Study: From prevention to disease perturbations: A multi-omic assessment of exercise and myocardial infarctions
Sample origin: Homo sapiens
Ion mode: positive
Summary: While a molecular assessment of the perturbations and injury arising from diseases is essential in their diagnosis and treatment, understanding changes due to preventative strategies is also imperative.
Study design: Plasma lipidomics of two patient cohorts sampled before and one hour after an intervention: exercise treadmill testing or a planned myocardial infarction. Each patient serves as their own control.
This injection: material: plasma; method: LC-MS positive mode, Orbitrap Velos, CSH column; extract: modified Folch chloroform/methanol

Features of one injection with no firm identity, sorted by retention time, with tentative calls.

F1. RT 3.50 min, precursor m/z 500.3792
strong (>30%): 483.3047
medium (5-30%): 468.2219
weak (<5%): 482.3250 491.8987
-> The ion is C24H54NO9+. A better scan would help confirm this. Much of the strong signal is not assigned to this ion.

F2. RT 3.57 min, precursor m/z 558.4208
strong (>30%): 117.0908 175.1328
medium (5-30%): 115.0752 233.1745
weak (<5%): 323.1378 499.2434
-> [M+NH4]+ of C27H56O10; best candidate, uncertain: PPG (9), CC(O)COC(C)COC(C)COC(C)COC(C)COC(C)COC(C)COC(C)COC(C)CO. Likely class: Organooxygen compounds. (p = 0.67).
Chance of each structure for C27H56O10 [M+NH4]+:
- PPG (9), CC(O)COC(C)COC(C)COC(C)COC(C)COC(C)COC(C)COC(C)COC(C)CO (0.67)
- something else (0.33)
Peak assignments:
- 233.1745: C12H25O4+
- 175.1328: C9H19O3+
- 117.0908: C6H13O2+
- 115.0752: C6H11O2+

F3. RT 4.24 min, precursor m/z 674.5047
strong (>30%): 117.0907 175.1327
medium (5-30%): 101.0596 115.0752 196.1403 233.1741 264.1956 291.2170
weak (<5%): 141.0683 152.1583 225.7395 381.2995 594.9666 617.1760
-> [M+NH4]+ of C33H68O12; best candidate, uncertain: PPG (11), CC(O)COC(C)COC(C)COC(C)COC(C)COC(C)COC(C)COC(C)COC(C)COC(C)COC(C)CO. Likely class: Organooxygen compounds. (p = 0.69).
Chance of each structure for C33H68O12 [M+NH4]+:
- PPG (11), CC(O)COC(C)COC(C)COC(C)COC(C)COC(C)COC(C)COC(C)COC(C)COC(C)COC(C)CO (0.69)
- something else (0.31)
Peak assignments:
- 291.2170: C15H31O5+
- 264.1956: C16H26NO2+
- 233.1741: C12H25O4+
- 175.1327: C9H19O3+
- 117.0907: C6H13O2+
- 115.0752: C6H11O2+
- 101.0596: C5H9O2+

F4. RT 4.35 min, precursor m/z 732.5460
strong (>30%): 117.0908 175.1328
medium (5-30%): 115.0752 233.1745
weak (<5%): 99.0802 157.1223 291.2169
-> Likely PPG (12), CC(O)COC(C)COC(C)COC(C)COC(C)COC(C)COC(C)COC(C)COC(C)COC(C)COC(C)COC(C)CO (C36H74O13, [M+NH4]+). Likely class: Organooxygen compounds. (p = 0.89).
Chance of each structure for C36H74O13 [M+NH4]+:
- PPG (12), CC(O)COC(C)COC(C)COC(C)COC(C)COC(C)COC(C)COC(C)COC(C)COC(C)COC(C)COC(C)CO (0.89)
- something else (0.11)
Peak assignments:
- 233.1745: C12H25O4+
- 175.1328: C9H19O3+
- 117.0908: C6H13O2+
- 115.0752: C6H11O2+

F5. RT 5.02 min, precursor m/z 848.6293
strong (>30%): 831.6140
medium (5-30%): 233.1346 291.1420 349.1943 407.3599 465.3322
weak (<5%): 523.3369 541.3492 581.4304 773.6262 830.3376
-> The ion is C42H90NO15+. A better scan would help confirm this.

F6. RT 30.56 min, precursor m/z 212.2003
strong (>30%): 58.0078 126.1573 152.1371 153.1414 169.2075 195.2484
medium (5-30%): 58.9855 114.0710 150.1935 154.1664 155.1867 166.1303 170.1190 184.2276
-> Ion formula probably C13H26NO+. Much of the strong signal is not assigned to this ion.
